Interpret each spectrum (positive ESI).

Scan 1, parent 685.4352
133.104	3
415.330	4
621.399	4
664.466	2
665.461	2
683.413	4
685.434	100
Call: Tentative composition C42H63NaO4P+. Another ion of the same compound would help confirm this. Elutes at 11.8 min.

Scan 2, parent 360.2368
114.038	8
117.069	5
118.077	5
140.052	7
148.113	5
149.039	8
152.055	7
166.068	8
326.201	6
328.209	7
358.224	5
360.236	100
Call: [M+H]+ of C22H33NOS; a weak lead is Curacin D, C=CCC(CCC=CC=CCCC=CC1CSC(C2CC2C)=N1)OC or something close to it. (p = 0.57). Elutes at 10.9 min.
Assigned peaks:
  117.069: C9H9+
  118.077: C9H10+•
  148.113: C10H14N+
  166.068: C9H12NS+ (loss of C13H22O)
  328.209: C21H30NS+ (loss of CH4O)
  360.236: C22H34NOS+ (precursor)
Possible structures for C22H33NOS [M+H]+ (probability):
  Curacin D, C=CCC(CCC=CC=CCCC=CC1CSC(C2CC2C)=N1)OC 57%
  C=CCC(O)CCC(C)=CC=CCCC=CC1CSC(C2CC2C)=N1 6%
  C=CCC(CCC(C)=CC=CCCC=CC1CSC(C2CC2)=N1)OC 6%
  other 31%

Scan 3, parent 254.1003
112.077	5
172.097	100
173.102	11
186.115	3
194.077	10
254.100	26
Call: C10H17NNaO5+; most likely C10H17NO5 as [M+Na]+. No structure assigned. Class: Carboxylic acids and derivatives. A better scan would help confirm this. (p = 0.71). Elutes at 11.1 min.
Assigned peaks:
  172.097: C8H14NO3+ (loss of C2H3NaO2)
  254.100: C10H17NNaO5+ (precursor)
Possible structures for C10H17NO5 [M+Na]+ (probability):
  2-[acetyl(2-acetyloxyethyl)amino]ethyl acetate, CC(=O)OCCN(CCOC(C)=O)C(C)=O 25%
  CC(=O)OC1CN2CCC(O)C2C(O)C1O 5%
  (2-acetamido-3-acetyloxy-2-methylpropyl) acetate, CC(=O)NC(C)(COC(C)=O)COC(C)=O 3%
  other 67%

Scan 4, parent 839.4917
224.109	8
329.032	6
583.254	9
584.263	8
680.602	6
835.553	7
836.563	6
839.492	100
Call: Tentative composition C46H72NaO12+. Elutes at 10.5 min.

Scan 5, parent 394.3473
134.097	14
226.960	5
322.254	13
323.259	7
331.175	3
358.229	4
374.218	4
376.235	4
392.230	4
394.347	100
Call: The ion is C28H44N+. A better scan would help confirm this. Elutes at 11.0 min.

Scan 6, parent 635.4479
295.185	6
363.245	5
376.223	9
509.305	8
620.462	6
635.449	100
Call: Tentative composition C35H64NaO8+. A better scan would help confirm this. Elutes at 11.1 min.

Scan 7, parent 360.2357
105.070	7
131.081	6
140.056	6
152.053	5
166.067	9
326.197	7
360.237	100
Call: Tentative composition C22H34NOS+. A better scan would help confirm this. Elutes at 10.4 min.

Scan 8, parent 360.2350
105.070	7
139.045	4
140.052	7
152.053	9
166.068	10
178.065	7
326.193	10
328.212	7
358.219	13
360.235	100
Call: Tentative composition C22H34NOS+. (p = 0.64). Elutes at 12.0 min.
Assigned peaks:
  105.070: C8H9+
  139.045: C7H9NS+•
  140.052: C7H10NS+
  152.053: C8H10NS+
  166.068: C9H12NS+ (loss of C13H22O)
  326.193: C21H28NS+ (loss of CH6O)
  360.235: C22H34NOS+ (precursor)
Possible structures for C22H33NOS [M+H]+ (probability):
  Curacin D, C=CCC(CCC=CC=CCCC=CC1CSC(C2CC2C)=N1)OC 19%
  C=CCC(CCC(C)=CC=CCCC=CC1CSC(C2CC2)=N1)OC 6%
  CC12CCC(O)CC1CCC1C2CCC2(C)C(c3cscn3)CCC12 4%
  other 71%

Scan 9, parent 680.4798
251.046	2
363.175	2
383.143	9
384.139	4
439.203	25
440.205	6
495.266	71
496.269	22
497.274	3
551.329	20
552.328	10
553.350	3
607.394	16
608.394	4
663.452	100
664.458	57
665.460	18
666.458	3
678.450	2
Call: Likely Tris(2,4-di-tert-butylphenyl)phosphate, CC(C)(C)c1ccc(OP(=O)(Oc2ccc(C(C)(C)C)cc2C(C)(C)C)Oc2ccc(C(C)(C)C)cc2C(C)(C)C)c(C(C)(C)C)c1 (C42H63O4P, [M+NH4]+). Class: Organic phosphoric acids and derivatives. (p = 0.78). Elutes at 11.3 min.
Assigned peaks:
  383.143: C22H24O4P+
  439.203: C26H32O4P+
  495.266: C30H40O4P+ (loss of C12H27N)
  551.329: C34H48O4P+ (loss of C8H19N)
  607.394: C38H56O4P+ (loss of C4H11N)
  663.452: C42H64O4P+ (loss of NH3)
  664.458: C42H65O4P+•
Possible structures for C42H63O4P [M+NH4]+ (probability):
  Tris(2,4-di-tert-butylphenyl)phosphate, CC(C)(C)c1ccc(OP(=O)(Oc2ccc(C(C)(C)C)cc2C(C)(C)C)Oc2ccc(C(C)(C)C)cc2C(C)(C)C)c(C(C)(C)C)c1 78%
  other 22%

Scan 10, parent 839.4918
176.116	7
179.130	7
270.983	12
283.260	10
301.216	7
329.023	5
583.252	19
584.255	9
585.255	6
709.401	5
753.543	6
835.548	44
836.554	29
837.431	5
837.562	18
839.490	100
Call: Tentative composition C46H72NaO12+. Elutes at 11.5 min.

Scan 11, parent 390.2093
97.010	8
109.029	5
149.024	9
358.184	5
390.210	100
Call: Tentative composition C22H32NO3S+. Another ion of the same compound would help confirm this. (p = 0.61). Elutes at 3.2 min.
Assigned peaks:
  97.010: C5H5S+
  109.029: C6H5O2+
  149.024: C8H5O3+
  358.184: C21H28NO2S+ (loss of CH4O)
  390.210: C22H32NO3S+ (precursor)

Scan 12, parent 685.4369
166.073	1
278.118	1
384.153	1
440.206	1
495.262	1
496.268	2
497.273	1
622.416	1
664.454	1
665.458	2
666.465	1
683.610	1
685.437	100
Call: Tentative composition C42H63NaO4P+. Elutes at 11.3 min.

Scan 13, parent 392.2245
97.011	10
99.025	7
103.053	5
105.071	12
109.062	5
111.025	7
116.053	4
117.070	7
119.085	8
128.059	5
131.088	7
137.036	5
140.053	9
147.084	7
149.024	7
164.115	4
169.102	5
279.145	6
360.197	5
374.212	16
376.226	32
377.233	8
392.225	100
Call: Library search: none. No formula scored well. Mass differences fit H2O to 374.212, CH4O to 360.197. Low-mass fragments fit 169.102 C13H13+, 119.085 C9H11+, 117.070 C9H9+, 105.071 C8H9+. Elutes at 3.0 min.

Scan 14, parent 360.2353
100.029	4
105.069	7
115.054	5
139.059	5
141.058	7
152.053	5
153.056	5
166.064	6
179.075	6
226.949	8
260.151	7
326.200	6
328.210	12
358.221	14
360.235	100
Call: C22H34NOS+; most likely C22H33NOS as [M+H]+. No structure assigned. Elutes at 11.4 min.

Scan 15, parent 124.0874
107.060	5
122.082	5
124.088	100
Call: The ion is C6H10N3+. A better scan would help confirm this. Elutes at 10.9 min.

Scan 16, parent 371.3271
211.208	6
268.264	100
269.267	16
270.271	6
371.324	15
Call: Tentative composition C21H43N2O3+. (p = 0.77). Elutes at 3.8 min.
Assigned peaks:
  268.264: C17H34NO+ (loss of C4H9NO2)
  371.324: C21H43N2O3+ (precursor)

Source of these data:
Instrument: maXis
Study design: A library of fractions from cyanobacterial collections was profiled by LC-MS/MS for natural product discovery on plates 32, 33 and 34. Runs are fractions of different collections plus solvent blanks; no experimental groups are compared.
Run details: run type: blank
Data set: Cyanobacteria Plate 32 33 34
